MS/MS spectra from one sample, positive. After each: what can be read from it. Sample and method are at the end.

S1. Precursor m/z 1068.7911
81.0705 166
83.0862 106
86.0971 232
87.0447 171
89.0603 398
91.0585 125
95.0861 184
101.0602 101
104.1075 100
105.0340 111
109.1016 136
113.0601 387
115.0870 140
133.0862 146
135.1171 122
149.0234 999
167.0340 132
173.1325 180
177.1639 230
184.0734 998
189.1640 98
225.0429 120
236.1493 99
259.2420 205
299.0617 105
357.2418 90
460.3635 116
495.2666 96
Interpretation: Small ions: 115.0870 C5H11N2O+, 104.1075 C5H14NO+, 89.0603 C4H9O2+, 87.0447 C4H7O2+, 86.0971 C5H12N+, 83.0862 C6H11+, 81.0705 C6H9+. Often a marker: 89.0603 (polyethylene glycol unit); isomers are possible. RT = 53.2 min

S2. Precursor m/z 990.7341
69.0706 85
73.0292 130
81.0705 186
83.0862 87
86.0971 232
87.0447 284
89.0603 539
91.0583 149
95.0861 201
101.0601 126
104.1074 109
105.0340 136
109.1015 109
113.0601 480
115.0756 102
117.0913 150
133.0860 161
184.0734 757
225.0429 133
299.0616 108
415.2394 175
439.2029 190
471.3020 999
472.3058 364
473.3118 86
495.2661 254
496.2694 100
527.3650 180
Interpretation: Small ions: 104.1074 C5H14NO+, 89.0603 C4H9O2+, 87.0447 C4H7O2+, 86.0971 C5H12N+, 83.0862 C6H11+, 81.0705 C6H9+, 73.0292 C3H5O2+, 69.0706 C5H9+. Often a marker: 89.0603 (polyethylene glycol unit); isomers are possible. RT = 53.2 min

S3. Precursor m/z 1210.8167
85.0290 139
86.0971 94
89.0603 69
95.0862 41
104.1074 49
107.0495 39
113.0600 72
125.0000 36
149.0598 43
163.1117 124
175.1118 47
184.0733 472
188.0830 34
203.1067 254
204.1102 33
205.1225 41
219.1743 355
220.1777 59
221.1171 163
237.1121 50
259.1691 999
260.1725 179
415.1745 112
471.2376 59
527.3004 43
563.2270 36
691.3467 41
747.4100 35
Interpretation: Small ions: 89.0603 C4H9O2+, 86.0971 C5H12N+. RT = 53.2 min

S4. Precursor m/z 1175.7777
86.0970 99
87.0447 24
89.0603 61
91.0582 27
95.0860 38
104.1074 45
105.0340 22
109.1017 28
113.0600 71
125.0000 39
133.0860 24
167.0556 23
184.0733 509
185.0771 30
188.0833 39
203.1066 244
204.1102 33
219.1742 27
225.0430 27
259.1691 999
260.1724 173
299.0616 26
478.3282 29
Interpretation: Small ions: 89.0603 C4H9O2+, 86.0970 C5H12N+. RT = 53.2 min

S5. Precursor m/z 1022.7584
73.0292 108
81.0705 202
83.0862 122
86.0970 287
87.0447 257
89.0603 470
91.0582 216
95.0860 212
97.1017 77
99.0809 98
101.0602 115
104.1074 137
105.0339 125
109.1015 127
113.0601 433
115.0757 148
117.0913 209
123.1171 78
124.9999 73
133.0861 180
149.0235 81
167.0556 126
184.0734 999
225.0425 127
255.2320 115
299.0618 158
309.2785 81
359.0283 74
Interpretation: Small ions: 104.1074 C5H14NO+, 97.1017 C7H13+, 89.0603 C4H9O2+, 87.0447 C4H7O2+, 86.0970 C5H12N+, 83.0862 C6H11+, 81.0705 C6H9+, 73.0292 C3H5O2+. Often a marker: 89.0603 (polyethylene glycol unit); isomers are possible. RT = 53.3 min

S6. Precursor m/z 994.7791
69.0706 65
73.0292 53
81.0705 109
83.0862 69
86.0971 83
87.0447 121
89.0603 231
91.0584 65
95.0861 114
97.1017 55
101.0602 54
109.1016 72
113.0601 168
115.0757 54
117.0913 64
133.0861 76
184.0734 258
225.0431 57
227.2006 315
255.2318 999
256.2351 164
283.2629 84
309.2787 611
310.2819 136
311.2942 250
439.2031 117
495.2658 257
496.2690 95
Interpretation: Small ions: 97.1017 C7H13+, 89.0603 C4H9O2+, 87.0447 C4H7O2+, 86.0971 C5H12N+, 83.0862 C6H11+, 81.0705 C6H9+, 73.0292 C3H5O2+, 69.0706 C5H9+. Often a marker: 89.0603 (polyethylene glycol unit); isomers are possible. RT = 53.3 min

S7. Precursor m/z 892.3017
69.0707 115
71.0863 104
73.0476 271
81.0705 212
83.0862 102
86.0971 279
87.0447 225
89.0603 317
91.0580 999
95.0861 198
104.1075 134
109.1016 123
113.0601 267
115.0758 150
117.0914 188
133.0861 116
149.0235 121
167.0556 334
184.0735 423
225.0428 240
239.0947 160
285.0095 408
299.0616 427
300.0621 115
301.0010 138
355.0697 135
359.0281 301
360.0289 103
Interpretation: Reads as siloxane background ion. RT = 53.3 min

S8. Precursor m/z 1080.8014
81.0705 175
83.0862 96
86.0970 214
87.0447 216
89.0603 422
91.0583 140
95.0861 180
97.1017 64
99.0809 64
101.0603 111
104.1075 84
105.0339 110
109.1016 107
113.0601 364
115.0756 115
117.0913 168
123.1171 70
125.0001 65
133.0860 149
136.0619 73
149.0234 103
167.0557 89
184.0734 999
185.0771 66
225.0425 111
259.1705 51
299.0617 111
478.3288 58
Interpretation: Small ions: 104.1075 C5H14NO+, 97.1017 C7H13+, 89.0603 C4H9O2+, 87.0447 C4H7O2+, 86.0970 C5H12N+, 83.0862 C6H11+, 81.0705 C6H9+. Often a marker: 89.0603 (polyethylene glycol unit); isomers are possible. RT = 53.3 min

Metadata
Organism: Theonella swinhoei
Mass spectrometer: Q Exactive
Strain: yellow chemotype
Project: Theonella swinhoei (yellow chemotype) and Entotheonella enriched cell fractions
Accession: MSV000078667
